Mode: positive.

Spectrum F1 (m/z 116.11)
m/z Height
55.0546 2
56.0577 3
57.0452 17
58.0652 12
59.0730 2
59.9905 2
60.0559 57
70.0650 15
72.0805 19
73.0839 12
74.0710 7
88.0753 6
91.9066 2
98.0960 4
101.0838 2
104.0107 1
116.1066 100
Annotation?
Not annotated. Eluted at 1020 s.

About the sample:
Source: Homo sapiens
Instrument: Q Exactive
Preparation in this study: Urine (5 uL) extracted in chloroform/methanol/water (1:3:1) at 4 C, centrifuged; pHILIC (ZIC-pHILIC) LC, Q Exactive Orbitrap, positive mode Top5/Top10 MS/MS.
Material: urine
Smoking: Smoker
Extract: chloroform/methanol/water (1:3:1)
Method: pHILIC, Q Exactive, positive mode MS/MS
Clinical group: resistant hypertension patients
Study: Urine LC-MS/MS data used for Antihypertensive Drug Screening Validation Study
